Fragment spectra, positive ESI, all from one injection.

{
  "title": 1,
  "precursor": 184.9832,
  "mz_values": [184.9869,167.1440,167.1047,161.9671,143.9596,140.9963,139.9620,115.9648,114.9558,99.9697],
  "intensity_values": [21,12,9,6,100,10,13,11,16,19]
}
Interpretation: Likely inorganic or metal-containing ion. Elutes at 14.9 min.

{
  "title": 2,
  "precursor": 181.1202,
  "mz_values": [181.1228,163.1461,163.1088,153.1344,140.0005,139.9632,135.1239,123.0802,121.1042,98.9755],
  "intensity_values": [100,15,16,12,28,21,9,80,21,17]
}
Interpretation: Ion formula probably C11H17O2+. Possibly formed in the source. Elutes at 15.3 min.

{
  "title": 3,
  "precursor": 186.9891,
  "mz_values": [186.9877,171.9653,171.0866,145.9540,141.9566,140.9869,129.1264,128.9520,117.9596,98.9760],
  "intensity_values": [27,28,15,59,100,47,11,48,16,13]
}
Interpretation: Likely inorganic or metal-containing ion. Elutes at 14.9 min.

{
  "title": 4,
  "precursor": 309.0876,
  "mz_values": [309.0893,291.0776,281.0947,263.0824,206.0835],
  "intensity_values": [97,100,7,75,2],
  "annotation": ["precursor","C17H11N2O3+ loss of H2O","C16H13N2O3+ loss of CO","C16H11N2O2+ loss of CH2O2",""]
}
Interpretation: Tentatively Flazin, O=C(O)c1cc2c([nH]c3ccccc32)c(-c2ccc(CO)o2)n1 (C17H12N2O4, [M+H]+). Elutes at 15.0 min.
Structure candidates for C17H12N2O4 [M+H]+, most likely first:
- Flazin, O=C(O)c1cc2c([nH]c3ccccc32)c(-c2ccc(CO)o2)n1, p=0.69
- Chaetominedione, O=c1[nH]c(=O)c(-c2ccc(CO)o2)c2[nH]c3ccccc3cc1-2, p=0.06
- O=C(O)c1ccc2c(=O)n3c(c(O)c2n1)-c1ccccc1CC3, p=0.03
- O=C1c2ncccc2-c2[nH]c(=O)c3cc(CO)c(CO)cc3c21, p=0.03
- other, p=0.19

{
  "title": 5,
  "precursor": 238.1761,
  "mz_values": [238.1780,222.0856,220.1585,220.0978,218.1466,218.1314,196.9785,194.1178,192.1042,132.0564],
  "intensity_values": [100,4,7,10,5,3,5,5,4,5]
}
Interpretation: The ion is C12H25NNaO2+. Another ion of the same compound would help confirm this. Elutes at 15.2 min.

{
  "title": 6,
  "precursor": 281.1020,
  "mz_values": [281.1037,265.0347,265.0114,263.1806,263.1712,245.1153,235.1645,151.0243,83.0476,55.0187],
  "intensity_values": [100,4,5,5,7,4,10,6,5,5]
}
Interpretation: The ion is C14H17O6+. Another ion of the same compound would help confirm this. Elutes at 15.8 min.

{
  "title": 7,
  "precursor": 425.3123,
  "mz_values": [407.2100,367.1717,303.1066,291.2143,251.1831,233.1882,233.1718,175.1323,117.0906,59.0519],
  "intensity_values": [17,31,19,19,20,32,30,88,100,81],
  "annotation": ["","","","C15H31O5+ loss of C6H14O3","C12H27O5+ loss of C9H18O3","C16H25O+ loss of C5H20O7","","C9H19O3+","C6H13O2+",""]
}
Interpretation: Likely PPG (7), CC(O)COC(C)COC(C)COC(C)COC(C)COC(C)COC(C)CO (C21H44O8, [M+H]+). Class: Organooxygen compounds. Elutes at 15.8 min.
Structure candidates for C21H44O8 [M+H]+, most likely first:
- PPG (7), CC(O)COC(C)COC(C)COC(C)COC(C)COC(C)COC(C)CO, p=0.83
- CC(O)COCC(C)OCC(C)OCC(C)OCC(C)OCC(C)OCC(C)O, p=0.06
- other, p=0.11

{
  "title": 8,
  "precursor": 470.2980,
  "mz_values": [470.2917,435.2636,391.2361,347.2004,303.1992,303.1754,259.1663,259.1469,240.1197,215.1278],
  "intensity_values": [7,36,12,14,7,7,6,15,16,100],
  "annotation": ["precursor","C21H39O9+ loss of H2O + NH3","C19H35O8+ loss of C2H9NO2","","","","","","","C11H19O4+"]
}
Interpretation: Ion C21H44NO10+, likely [M+NH4]+ of C21H40O10; structure open. Elutes at 15.2 min.
Structure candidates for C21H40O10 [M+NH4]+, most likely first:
- O=C(O)CCCCCCCC(=O)OCCOCCOCCOCCOCCOCCO (in silico), p=0.21
- other, p=0.79

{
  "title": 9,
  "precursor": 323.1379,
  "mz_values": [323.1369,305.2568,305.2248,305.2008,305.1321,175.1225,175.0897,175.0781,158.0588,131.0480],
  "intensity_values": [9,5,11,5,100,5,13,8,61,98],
  "annotation": ["precursor","","","","C19H17N2O2+ loss of H2O","C11H15N2+ loss of C8H4O3","","","C10H8NO+ loss of C9H11NO2","C9H7O+ loss of C10H12N2O2"]
}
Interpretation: Tentatively O=C(C=Cc1ccccc1)NCCC1(O)C(=O)Nc2ccccc21 (C19H18N2O3, [M+H]+). Class: Cinnamic acids and derivatives. Elutes at 15.3 min.
Structure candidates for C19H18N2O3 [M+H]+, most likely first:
- O=C(C=Cc1ccccc1)NCCC1(O)C(=O)Nc2ccccc21, p=0.66
- other, p=0.34

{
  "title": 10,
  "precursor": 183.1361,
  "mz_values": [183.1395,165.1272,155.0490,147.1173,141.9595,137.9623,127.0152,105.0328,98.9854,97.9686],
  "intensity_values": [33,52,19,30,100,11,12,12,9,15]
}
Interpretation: Ion C11H19O2+, likely [M+H]+ of C11H18O2; structure open. Elutes at 15.1 min.

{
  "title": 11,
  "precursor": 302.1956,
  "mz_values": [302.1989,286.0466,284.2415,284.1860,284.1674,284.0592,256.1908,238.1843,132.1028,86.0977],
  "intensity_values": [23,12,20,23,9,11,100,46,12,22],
  "annotation": ["precursor","","","C15H26NO4+ loss of H2O","","","C14H26NO3+ loss of CH2O2","","C6H14NO2+ loss of C9H14O3","C5H12N+"]
}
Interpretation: Ion C15H28NO5+, likely [M+H]+ of C15H27NO5; structure open. Elutes at 15.1 min.

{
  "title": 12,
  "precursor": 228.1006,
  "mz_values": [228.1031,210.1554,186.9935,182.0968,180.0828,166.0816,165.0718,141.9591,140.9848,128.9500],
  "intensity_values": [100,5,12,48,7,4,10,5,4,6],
  "annotation": ["precursor","","","C13H12N+ loss of CH2O2","C13H10N+ loss of CH4O2","","C13H9+ loss of CH5NO2","","",""]
}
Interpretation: Ion formula probably C14H14NO2+. Possibly formed in the source. Elutes at 15.6 min.

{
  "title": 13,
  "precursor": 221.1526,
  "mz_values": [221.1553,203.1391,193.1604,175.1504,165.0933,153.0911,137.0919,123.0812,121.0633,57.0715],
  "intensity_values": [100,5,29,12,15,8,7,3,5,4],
  "annotation": ["precursor","","C13H21O+ loss of CO","C13H19+ loss of CH2O2","","C9H13O2+ loss of C5H8","","C8H11O+ loss of C6H10O","C8H9O+ loss of C6H12O","C4H9+ loss of C10H12O2"]
}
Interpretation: Ion C14H21O2+, likely [M+H]+ of C14H20O2; structure open. Elutes at 15.0 min.
Structure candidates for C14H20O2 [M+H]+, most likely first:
- 2,6-Di-tert-butyl-1,4-benzoquinone, CC(C)(C)C1=CC(=O)C=C(C(C)(C)C)C1=O, p=0.13
- 3,5-Di-tert-butyl-o-benzoquinone, CC(C)(C)C1=CC(=O)C(=O)C(C(C)(C)C)=C1, p=0.09
- CC(C)(C)C1=CC(=O)C(C(C)(C)C)=CC1=O, p=0.05
- other, p=0.73

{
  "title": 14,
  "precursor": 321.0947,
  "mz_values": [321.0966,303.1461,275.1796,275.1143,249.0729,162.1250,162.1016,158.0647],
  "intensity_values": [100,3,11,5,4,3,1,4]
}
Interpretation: The ion is C14H18NaO7+. Another ion of the same compound would help confirm this. Elutes at 15.8 min.

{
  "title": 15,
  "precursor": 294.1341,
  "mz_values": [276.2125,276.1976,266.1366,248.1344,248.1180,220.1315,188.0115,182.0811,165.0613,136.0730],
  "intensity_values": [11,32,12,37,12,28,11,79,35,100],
  "annotation": ["","","C14H20NO4+ loss of CO","","","","","C9H12NO3+ loss of C6H8O2","",""]
}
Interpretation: Ion C15H20NO5+, likely [M+H]+ of C15H19NO5; structure open. Class: Carboxylic acids and derivatives. Elutes at 15.2 min.

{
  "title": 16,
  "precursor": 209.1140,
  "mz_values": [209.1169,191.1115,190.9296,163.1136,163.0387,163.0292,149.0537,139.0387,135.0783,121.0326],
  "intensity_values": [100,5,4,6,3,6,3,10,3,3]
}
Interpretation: The ion is C10H18NaO3+. Another ion of the same compound would help confirm this. Elutes at 14.8 min.

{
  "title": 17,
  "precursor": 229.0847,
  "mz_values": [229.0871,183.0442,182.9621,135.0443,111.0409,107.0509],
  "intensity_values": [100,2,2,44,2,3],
  "annotation": ["precursor","C12H7O2+ loss of C2H6O","","C8H7O2+ loss of C6H6O","","C7H7O+ loss of C7H6O2"]
}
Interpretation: Ion C14H13O3+, likely [M+H]+ of C14H12O3; structure open. Elutes at 15.2 min.

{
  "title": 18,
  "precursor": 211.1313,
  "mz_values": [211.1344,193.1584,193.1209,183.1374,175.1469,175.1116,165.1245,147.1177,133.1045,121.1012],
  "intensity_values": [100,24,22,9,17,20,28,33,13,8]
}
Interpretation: Ion formula probably C12H19O3+. Elutes at 15.7 min.

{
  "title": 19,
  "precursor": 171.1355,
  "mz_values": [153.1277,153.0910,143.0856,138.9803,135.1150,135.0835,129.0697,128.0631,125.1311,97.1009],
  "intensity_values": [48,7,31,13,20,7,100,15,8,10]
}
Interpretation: Ion C10H19O2+, likely [M+H]+ of C10H18O2; structure open. Elutes at 15.5 min.

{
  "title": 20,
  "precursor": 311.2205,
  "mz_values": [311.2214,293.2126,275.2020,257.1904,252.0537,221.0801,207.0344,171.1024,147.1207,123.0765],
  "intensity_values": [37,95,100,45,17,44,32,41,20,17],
  "annotation": ["precursor","C18H29O3+ loss of H2O","C18H27O2+ loss of 2 H2O","C18H25O+ loss of 3 H2O","","","","C9H15O3+ loss of C9H16O","",""]
}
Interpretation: Ion formula probably C18H31O4+. Elutes at 15.6 min.

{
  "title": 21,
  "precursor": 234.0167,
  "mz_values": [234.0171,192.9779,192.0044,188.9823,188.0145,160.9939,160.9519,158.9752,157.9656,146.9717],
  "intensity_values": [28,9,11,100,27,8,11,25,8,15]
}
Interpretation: Likely inorganic or metal-containing ion. A better scan would help confirm this. Elutes at 14.9 min.

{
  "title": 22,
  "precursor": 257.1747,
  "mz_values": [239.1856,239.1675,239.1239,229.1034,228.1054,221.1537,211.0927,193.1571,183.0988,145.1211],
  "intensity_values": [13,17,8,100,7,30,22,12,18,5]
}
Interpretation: Ion formula probably C14H25O4+. A better scan would help confirm this. Much of the strong signal is not assigned to this ion. Elutes at 14.8 min.

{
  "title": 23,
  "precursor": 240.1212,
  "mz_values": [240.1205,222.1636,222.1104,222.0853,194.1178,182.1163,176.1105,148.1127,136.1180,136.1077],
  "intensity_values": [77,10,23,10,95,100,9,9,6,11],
  "annotation": ["","","C12H16NO3+ loss of H2O","","C11H16NO2+ loss of CH2O2","C10H16NO2+ loss of C2H2O2","","C10H14N+ loss of C2H4O4","",""]
}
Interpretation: Ion C12H18NO4+, likely [M+H]+ of C12H17NO4; structure open. Elutes at 15.0 min.

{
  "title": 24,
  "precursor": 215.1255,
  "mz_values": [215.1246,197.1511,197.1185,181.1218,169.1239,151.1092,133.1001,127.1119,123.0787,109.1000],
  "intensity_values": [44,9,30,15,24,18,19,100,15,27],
  "annotation": ["","","C11H17O3+ loss of H2O","","C10H17O2+ loss of CH2O2","","C10H13+ loss of CH6O4","C8H15O+ loss of C3H4O3","","C8H13+ loss of C3H6O4"]
}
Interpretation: Ion formula probably C11H19O4+. Elutes at 15.2 min.

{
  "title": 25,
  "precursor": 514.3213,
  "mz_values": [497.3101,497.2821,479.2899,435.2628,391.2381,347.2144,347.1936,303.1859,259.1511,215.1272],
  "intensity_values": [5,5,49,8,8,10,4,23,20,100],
  "annotation": ["","","C23H43O10+ loss of H2O + NH3","C21H39O9+ loss of C2H9NO2","","","","","C20H19+","C11H19O4+"]
}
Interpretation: Ion C23H48NO11+, likely [M+NH4]+ of C23H44O11; structure open. Elutes at 15.3 min.
Structure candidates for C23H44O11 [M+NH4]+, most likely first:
- O=C(O)CCCCCCCC(=O)OCCOCCOCCOCCOCCOCCOCCO (in silico), p=0.15
- O=C(CCCCCCCC(=O)OCCOCCOCCOCCO)OCCOCCOCCO (in silico), p=0.07
- other, p=0.78

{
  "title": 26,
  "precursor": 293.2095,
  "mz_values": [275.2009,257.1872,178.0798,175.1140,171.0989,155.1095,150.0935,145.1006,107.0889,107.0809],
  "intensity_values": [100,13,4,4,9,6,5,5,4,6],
  "annotation": ["C18H27O2+ loss of H2O","","","C12H15O+ loss of C6H14O2","","","","C11H13+ loss of C7H16O3","",""]
}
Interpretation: Ion C18H29O3+, likely [M+H]+ of C18H28O3; structure open. Elutes at 15.6 min.

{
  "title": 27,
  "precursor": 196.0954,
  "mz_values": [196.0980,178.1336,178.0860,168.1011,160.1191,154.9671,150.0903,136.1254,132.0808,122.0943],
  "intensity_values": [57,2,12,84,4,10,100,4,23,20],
  "annotation": ["precursor","","C10H12NO2+ loss of H2O","C9H14NO2+ loss of CO","","","C9H12NO+ loss of CH2O2","","C9H10N+ loss of CH2O2 + H2O",""]
}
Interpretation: Ion C10H14NO3+, likely [M+H]+ of C10H13NO3; structure open. Elutes at 15.0 min.

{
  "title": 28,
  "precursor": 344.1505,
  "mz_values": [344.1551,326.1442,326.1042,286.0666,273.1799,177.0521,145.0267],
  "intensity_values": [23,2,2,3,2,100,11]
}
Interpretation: The ion is C19H22NO5+. Much of the strong signal is not assigned to this ion. Elutes at 15.1 min.

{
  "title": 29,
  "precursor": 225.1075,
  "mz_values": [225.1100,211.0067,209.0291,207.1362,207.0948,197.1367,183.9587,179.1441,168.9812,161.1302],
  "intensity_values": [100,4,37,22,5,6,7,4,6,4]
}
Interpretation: The ion is C10H18NaO4+. Another ion of the same compound would help confirm this. Elutes at 15.7 min.

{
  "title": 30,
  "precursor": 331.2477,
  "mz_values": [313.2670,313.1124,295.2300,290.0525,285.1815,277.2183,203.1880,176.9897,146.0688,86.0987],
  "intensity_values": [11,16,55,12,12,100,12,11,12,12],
  "annotation": ["","","C18H31O3+ loss of 2 H2O","","","C18H29O2+ loss of 3 H2O","","","",""]
}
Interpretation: Ion formula probably C18H35O5+. Class: Fatty Acyls. Elutes at 15.8 min.

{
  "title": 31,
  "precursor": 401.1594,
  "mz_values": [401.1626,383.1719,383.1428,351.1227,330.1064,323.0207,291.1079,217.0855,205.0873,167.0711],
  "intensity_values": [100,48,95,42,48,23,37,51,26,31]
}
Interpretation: Ion formula probably C22H25O7+. Elutes at 15.4 min.

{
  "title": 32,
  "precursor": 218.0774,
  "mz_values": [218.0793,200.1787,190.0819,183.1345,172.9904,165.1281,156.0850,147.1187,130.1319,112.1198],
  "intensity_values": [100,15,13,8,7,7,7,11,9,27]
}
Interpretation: The ion is C10H13NNaO3+. Another ion of the same compound would help confirm this. Elutes at 15.1 min.

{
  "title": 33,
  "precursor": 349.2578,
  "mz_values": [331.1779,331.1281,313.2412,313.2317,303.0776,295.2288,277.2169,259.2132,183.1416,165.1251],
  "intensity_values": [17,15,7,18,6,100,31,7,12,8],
  "annotation": ["","","C18H33O4+ loss of 2 H2O","","","C18H31O3+ loss of 3 H2O","C18H29O2+ loss of H8O4","","",""]
}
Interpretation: Ion formula probably C18H37O6+. Elutes at 15.4 min.
Structure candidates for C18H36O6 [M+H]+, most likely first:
- 9,10,12,13-Tetrahydroxyoctadecanoic acid, CCCCCC(O)C(O)CC(O)C(O)CCCCCCCC(=O)O, p=0.15
- other, p=0.85

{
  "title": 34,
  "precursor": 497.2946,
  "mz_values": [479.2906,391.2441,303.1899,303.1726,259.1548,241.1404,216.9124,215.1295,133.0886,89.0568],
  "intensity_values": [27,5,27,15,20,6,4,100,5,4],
  "annotation": ["C23H43O10+ loss of H2O","","","","C13H23O5+","","","C11H19O4+","",""]
}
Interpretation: Ion C23H45O11+, likely [M+H]+ of C23H44O11; structure open. Elutes at 15.3 min.
Structure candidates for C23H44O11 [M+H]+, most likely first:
- O=C(O)CCCCCCCC(=O)OCCOCCOCCOCCOCCOCCOCCO (in silico), p=0.17
- other, p=0.83

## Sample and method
Organism: Aspergillus sydowii
Acquired on: TripleTOF 5600
Time: 4 days
Method: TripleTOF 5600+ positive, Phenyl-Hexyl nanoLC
Material: culture supernatant
Treatment: 5.13 M NaCl
Strain: EXF-12860
Project: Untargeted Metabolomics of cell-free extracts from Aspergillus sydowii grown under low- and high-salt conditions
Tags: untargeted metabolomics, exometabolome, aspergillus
